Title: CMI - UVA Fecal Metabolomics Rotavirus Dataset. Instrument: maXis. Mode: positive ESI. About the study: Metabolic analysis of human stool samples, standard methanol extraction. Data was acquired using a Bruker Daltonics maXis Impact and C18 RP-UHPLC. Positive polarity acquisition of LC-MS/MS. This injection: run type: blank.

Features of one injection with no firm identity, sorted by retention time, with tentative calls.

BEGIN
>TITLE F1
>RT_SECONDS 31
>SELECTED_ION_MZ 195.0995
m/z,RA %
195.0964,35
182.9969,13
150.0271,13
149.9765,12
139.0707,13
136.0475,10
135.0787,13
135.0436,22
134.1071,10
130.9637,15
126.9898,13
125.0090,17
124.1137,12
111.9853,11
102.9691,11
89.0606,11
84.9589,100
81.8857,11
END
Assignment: Mass differences fit C2H4O2 to 135.0787. Fragments with one fitting formula: 89.0606 C4H9O2+. Formula: undetermined. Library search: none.

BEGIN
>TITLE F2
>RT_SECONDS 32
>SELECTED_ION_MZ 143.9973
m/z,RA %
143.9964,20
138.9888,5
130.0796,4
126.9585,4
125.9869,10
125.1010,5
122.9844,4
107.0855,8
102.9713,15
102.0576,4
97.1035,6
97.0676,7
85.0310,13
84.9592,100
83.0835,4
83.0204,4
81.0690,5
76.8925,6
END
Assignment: Probably not a sample metabolite as such: calcium adduct ion, CaC3H6NO3+.

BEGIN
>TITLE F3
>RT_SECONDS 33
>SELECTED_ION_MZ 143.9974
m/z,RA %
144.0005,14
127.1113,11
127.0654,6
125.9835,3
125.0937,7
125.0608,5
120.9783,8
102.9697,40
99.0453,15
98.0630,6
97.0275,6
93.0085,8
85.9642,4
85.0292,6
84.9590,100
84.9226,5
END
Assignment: Likely inorganic or metal-containing ion.

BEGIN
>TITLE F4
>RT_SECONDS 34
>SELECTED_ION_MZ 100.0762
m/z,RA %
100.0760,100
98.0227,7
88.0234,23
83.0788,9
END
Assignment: Best ion formula, uncertain: C5H10NO+.

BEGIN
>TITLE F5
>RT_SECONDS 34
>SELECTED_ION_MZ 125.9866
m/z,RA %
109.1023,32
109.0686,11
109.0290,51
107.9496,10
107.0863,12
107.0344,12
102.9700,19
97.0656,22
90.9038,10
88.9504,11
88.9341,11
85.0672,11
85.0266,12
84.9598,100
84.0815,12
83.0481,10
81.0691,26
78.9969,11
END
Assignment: Likely inorganic or metal-containing ion. This scan alone may not settle the call.

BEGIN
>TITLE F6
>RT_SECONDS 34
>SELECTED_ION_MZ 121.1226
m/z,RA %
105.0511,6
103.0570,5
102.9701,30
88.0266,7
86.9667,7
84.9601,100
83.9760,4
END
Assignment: Composition C6H17O2+; not identified further. This ion alone may not settle the call. Much of the strong signal is not assigned to this ion.

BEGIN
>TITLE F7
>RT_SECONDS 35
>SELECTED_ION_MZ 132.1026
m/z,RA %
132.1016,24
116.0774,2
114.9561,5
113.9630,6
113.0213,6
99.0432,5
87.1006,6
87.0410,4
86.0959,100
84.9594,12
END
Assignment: Composition C6H14NO2+; not identified further. This scan alone may not settle the call.
Peaks:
  132.1016 = C6H14NO2+ precursor
  86.0959 = C5H12N+ (CH2O2 lost)
Possible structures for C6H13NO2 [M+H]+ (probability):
  Leucine, CC(C)CC(N)C(=O)O: 15%
  Isoleucine, CCC(C)C(N)C(=O)O: 3%
  not listed: 82%

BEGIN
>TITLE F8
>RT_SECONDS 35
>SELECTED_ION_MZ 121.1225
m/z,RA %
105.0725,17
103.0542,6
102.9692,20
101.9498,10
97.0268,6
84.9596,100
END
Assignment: Composition C6H17O2+; not identified further. This ion alone may not settle the call. Much of the strong signal is not assigned to this ion.

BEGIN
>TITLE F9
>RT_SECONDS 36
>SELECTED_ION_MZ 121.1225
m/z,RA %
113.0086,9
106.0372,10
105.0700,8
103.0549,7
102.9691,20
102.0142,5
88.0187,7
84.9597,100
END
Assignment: Composition C6H17O2+; not identified further. This ion alone may not settle the call. Much of the strong signal is not assigned to this ion.

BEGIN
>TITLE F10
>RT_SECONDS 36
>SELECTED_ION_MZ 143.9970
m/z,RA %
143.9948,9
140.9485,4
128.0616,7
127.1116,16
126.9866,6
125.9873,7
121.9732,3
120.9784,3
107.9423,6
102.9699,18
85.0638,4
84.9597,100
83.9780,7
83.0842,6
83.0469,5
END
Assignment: Likely inorganic or metal-containing ion.

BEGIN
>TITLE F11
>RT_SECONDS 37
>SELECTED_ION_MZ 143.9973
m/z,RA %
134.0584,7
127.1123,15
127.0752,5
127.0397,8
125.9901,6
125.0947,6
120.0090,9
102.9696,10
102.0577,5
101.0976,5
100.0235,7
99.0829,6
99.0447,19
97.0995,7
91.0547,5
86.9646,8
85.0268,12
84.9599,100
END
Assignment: Likely inorganic or metal-containing ion. This scan alone may not settle the call.

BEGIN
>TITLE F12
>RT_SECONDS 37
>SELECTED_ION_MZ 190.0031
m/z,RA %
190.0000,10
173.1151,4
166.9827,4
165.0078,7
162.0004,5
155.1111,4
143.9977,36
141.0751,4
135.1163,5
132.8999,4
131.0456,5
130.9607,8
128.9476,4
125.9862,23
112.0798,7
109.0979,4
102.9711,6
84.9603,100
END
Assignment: Likely inorganic or metal-containing ion.

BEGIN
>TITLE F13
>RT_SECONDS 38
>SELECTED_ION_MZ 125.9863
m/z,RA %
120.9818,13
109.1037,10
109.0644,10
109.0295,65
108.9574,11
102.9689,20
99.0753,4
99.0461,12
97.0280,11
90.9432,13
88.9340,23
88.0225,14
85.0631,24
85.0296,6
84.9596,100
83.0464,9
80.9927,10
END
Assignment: Likely inorganic or metal-containing ion. This scan alone may not settle the call.

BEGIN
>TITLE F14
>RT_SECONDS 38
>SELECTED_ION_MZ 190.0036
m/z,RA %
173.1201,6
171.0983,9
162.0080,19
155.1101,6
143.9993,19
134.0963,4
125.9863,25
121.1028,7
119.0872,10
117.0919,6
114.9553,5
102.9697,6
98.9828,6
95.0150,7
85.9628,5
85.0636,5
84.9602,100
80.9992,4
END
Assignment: Likely inorganic or metal-containing ion. This scan alone may not settle the call.

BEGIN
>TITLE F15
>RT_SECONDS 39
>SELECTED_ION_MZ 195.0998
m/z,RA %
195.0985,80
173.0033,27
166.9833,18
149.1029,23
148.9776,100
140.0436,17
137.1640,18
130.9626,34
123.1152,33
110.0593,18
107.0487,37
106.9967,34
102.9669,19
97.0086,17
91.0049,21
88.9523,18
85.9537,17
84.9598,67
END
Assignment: Best ion formula, uncertain: C9H16NaO3+. The call may need more than this one scan. Much of the strong signal is not assigned to this ion.

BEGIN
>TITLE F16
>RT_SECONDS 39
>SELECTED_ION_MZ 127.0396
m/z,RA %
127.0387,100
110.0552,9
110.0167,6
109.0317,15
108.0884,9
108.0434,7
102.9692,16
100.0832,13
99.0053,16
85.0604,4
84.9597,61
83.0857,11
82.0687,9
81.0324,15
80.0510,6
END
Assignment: Composition C6H7O3+; not identified further. This scan alone may not settle the call.

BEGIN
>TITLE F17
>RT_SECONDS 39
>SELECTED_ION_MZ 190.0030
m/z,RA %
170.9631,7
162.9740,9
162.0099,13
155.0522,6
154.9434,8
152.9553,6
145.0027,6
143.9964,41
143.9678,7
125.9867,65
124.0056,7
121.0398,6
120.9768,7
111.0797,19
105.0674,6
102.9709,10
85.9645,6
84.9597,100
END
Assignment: Likely inorganic or metal-containing ion. This scan alone may not settle the call.

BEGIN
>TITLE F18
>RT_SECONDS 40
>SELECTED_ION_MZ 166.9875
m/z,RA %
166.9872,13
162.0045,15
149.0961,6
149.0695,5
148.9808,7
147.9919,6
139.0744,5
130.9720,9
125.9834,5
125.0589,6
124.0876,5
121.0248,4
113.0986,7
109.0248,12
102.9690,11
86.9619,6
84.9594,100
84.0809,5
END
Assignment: Likely inorganic or metal-containing ion. This scan alone may not settle the call.

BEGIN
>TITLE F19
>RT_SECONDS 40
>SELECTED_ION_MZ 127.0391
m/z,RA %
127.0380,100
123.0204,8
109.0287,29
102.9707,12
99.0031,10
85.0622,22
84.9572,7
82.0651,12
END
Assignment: Composition C6H7O3+; not identified further.

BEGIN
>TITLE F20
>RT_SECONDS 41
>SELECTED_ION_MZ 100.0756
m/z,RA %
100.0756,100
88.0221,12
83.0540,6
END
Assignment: Best ion formula, uncertain: C5H10NO+. This scan alone may not settle the call.

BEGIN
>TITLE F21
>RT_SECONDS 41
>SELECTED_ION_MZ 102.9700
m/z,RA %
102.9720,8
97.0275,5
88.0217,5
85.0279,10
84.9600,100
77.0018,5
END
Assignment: Mass differences fit H2O to 84.9600. Formula: undetermined. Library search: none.

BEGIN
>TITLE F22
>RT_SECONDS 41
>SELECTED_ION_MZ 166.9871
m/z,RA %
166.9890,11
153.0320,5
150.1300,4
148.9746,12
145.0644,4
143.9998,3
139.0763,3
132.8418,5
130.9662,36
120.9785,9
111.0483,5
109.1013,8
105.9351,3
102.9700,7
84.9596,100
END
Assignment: Likely inorganic or metal-containing ion.

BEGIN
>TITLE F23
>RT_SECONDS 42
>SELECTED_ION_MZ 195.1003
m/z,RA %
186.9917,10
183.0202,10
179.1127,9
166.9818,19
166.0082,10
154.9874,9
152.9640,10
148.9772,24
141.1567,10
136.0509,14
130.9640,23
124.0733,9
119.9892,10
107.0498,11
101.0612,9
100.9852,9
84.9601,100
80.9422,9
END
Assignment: Fragments with one fitting formula: 107.0498 C7H7O+. Formula: undetermined. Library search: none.

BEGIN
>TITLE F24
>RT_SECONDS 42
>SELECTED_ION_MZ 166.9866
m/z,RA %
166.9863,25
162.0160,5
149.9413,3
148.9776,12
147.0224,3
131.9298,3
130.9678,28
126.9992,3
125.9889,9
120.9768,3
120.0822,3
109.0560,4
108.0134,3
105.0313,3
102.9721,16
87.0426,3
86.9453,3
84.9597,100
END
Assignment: Likely inorganic or metal-containing ion.

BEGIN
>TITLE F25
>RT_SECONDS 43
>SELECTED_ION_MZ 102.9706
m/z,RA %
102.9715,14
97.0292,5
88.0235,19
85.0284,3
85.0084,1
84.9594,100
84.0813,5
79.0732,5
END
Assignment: Mass differences fit H2O to 84.9594. Formula: undetermined. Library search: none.
